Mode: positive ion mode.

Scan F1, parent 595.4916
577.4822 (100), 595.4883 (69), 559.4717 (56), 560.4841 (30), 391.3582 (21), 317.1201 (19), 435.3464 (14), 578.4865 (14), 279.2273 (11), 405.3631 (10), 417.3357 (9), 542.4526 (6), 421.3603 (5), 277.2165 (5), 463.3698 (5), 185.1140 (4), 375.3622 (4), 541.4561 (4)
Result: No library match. No formula scored well. Neutral losses: H2O to 577.4822, 2 H2O to 559.4717. Retention time: 2.4 min.

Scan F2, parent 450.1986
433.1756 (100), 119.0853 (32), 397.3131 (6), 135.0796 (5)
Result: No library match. Ranked ion formulas (unconfirmed): C23H27F3N3O3+ 0.20; C23H29N3NaO5+ 0.15. By mass alone: 119.0853 C9H11+. Retention time: 1.0 min.

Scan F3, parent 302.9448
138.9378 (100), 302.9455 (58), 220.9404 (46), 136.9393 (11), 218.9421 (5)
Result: Likely inorganic or metal-containing ion. Retention time: 0.4 min.

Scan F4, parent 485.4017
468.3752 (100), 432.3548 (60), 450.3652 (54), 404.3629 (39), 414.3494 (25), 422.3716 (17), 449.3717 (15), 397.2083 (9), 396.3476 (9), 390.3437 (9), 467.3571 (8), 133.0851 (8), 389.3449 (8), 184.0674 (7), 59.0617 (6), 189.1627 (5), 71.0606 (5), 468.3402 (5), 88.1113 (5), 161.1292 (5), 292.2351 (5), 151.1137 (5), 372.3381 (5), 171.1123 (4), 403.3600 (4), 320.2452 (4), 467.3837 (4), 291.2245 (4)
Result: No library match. No formula scored well. Neutral losses: NH3 to 468.3752, H2O + NH3 to 450.3652. By mass alone: 71.0606 C3H7N2+. Retention time: 1.2 min.

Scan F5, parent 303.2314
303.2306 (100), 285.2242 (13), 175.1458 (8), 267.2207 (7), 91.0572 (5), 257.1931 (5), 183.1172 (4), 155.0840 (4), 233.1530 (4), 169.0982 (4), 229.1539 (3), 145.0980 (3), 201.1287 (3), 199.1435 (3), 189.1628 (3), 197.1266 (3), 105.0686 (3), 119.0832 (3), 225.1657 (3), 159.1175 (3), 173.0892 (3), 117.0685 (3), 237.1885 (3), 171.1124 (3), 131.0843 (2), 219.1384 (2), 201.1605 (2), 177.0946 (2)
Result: Ion formula C20H31O2+; adduct and structure open. Retention time: 2.0 min.

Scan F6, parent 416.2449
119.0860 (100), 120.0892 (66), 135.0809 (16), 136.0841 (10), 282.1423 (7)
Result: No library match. No formula scored well. By mass alone: 135.0809 C9H11O+, 119.0860 C9H11+. Retention time: 0.7 min.

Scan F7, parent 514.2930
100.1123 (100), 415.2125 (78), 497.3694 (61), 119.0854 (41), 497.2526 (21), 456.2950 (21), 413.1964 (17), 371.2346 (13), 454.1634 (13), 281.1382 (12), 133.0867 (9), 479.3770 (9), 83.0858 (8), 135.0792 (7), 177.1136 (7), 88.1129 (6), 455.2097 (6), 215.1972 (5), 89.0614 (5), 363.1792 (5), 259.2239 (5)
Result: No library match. No formula scored well. By mass alone: 133.0867 C6H13O3+, 119.0854 C9H11+, 100.1123 C6H14N+, 88.1129 C5H14N+, 83.0858 C6H11+. Retention time: 1.0 min.

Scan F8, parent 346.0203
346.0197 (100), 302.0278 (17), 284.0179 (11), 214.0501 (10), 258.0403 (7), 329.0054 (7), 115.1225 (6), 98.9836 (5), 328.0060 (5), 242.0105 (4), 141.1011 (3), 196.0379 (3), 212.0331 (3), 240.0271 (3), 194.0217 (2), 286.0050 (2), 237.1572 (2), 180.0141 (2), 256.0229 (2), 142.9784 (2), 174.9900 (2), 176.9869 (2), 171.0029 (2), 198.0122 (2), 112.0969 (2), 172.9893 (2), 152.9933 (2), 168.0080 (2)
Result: Likely metal adduct ion. Retention time: 1.2 min.

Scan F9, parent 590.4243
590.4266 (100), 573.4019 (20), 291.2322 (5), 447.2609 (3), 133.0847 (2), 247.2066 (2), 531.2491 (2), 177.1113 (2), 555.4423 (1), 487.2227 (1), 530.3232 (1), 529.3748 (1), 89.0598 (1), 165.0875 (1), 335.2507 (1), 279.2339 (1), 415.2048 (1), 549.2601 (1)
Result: [M+NH4]+ of C31H56O9; a weak lead is CCCCCCCCCc1ccc(OCCOCCOCCOCCOCCOCCOCCOCCO)cc1 or something close to it. Likely class: Phenol ethers. Retention time: 1.5 min.
Peaks:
590.4266 C31H60NO9+ (precursor)
573.4019 C31H57O9+ (loss of NH3)
529.3748 C29H53O8+ (loss of C2H7NO)
447.2609 C22H39O9+
291.2322 C19H31O2+
247.2066 C17H27O+
Candidates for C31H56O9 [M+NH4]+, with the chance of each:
CCCCCCCCCc1ccc(OCCOCCOCCOCCOCCOCCOCCOCCO)cc1: 0.43
CCCCCCC(C)(C)c1ccc(OCCOCCOCCOCCOCCOCCOCCOCCO)cc1: 0.11
CCCCC(CCCC)c1ccc(OCCOCCOCCOCCOCCOCCOCCOCCO)cc1: 0.04
CCC(C)CCC(CC)c1ccc(OCCOCCOCCOCCOCCOCCOCCOCCO)cc1: 0.04
none of these: 0.38

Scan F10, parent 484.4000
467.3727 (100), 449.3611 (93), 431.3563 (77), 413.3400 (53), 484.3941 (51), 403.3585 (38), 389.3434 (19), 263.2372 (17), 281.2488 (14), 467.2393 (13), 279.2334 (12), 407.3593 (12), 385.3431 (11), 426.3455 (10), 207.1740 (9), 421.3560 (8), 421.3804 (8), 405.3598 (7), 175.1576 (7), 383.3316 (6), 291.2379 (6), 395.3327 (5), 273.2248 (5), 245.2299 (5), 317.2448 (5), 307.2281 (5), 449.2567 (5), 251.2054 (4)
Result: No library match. No formula scored well. Neutral losses: NH3 to 467.3727, H2O + NH3 to 449.3611. Retention time: 1.5 min.

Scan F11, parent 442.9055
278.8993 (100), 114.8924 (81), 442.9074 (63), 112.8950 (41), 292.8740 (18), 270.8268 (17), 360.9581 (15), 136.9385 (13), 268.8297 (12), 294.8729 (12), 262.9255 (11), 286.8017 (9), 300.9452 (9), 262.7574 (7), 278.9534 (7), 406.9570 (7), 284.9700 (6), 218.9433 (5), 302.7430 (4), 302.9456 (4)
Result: Likely inorganic or metal-containing ion. Retention time: 0.4 min.

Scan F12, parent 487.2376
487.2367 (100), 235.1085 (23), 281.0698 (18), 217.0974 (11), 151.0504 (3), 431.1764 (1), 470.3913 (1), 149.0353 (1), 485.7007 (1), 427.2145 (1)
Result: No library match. Ranked ion formulas (unconfirmed): C25H35N4O4S+ 0.12. Retention time: 2.2 min.

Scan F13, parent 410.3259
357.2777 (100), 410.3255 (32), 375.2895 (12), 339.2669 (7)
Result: Ion formula probably C24H44NO4+. The call may need more than this one scan. Retention time: 0.7 min.
Peaks:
410.3255 C24H44NO4+ (precursor)
375.2895 C24H39O3+ (loss of H2O + NH3)
357.2777 C24H37O2+ (loss of 2 H2O + NH3)
339.2669 C24H35O+ (loss of H9NO3)

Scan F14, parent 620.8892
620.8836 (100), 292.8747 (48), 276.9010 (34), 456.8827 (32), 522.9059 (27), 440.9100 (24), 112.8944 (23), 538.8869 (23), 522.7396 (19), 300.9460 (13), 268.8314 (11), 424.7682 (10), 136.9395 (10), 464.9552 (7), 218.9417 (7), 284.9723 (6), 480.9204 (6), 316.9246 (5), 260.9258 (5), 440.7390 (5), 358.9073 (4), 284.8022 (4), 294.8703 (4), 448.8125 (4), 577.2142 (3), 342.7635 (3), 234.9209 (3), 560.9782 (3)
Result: Likely inorganic or metal-containing ion. Retention time: 0.4 min.

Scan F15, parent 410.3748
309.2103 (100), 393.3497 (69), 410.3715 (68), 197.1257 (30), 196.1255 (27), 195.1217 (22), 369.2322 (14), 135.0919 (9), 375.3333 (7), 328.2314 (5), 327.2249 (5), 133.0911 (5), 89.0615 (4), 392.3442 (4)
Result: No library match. No formula scored well. Neutral losses: NH3 to 393.3497. By mass alone: 135.0919 C8H11N2+. Retention time: 2.6 min.

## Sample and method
This injection: run type: pooled QC
Dataset: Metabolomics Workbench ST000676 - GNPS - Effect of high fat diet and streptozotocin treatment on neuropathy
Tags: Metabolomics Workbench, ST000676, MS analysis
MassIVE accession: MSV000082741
